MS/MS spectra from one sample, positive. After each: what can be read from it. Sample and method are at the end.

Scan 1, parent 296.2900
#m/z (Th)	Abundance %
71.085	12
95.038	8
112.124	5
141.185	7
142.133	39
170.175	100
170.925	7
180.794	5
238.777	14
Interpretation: Small ions: 71.085 C5H11+. Retention time: 27.9 min.

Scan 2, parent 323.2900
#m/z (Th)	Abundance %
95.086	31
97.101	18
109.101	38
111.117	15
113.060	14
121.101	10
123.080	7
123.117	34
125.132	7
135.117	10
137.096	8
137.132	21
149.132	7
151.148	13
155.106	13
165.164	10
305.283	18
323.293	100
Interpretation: Small ions: 123.117 C9H15+, 109.101 C8H13+, 95.086 C7H11+. Candidate ion formulas, none certain: C19H40NaO2+, score 0.09. Retention time: 27.2 min.

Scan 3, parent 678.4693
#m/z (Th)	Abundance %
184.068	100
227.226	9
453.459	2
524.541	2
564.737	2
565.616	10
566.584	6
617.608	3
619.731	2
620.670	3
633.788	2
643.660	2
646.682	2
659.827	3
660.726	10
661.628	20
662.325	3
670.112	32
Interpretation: Tentative composition C35H69NO9P+. Retention time: 28.0 min.

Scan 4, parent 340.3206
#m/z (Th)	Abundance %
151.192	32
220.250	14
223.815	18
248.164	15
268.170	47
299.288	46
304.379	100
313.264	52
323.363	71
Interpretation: Tentative composition C21H42NO2+. Some main peaks are unassigned, so the spectrum may be mixed. Retention time: 24.3 min.

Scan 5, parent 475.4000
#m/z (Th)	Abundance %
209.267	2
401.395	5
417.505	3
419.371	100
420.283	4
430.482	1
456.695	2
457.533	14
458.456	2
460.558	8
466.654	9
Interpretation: Candidate ion formulas, none certain: C27H55O6+, score 0.15. Retention time: 23.1 min.

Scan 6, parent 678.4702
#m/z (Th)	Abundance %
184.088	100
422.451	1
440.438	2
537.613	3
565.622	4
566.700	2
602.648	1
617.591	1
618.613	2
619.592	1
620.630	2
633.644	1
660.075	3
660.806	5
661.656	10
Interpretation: Candidate ion formulas, none certain: C35H69NO9P+, score 0.12. Retention time: 25.4 min.

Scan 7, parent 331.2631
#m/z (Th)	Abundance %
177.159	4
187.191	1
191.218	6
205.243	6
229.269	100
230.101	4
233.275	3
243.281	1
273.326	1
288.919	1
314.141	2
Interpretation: Ion formula C22H35O2+; adduct and structure open. A better scan would help confirm this. Some main peaks are unassigned, so the spectrum may be mixed. Retention time: 27.7 min.

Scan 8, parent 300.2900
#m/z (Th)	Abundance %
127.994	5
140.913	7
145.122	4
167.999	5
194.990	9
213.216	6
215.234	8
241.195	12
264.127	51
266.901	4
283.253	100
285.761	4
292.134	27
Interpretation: Ion formula C18H38NO2+; adduct and structure open. Retention time: 22.4 min.

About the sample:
Organism or sample type: Homo sapiens
Mass spectrometer: LTQ Orbitrap Velos
Study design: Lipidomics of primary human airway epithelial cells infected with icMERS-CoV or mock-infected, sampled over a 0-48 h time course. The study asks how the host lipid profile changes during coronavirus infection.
Sample: material: primary human airway epithelial cells; treatment: icMERS-CoV infection; method: lipidomics LC-MS/MS positive mode, HSS T3 column, LTQ Orbitrap Velos; time: 24 h
Project: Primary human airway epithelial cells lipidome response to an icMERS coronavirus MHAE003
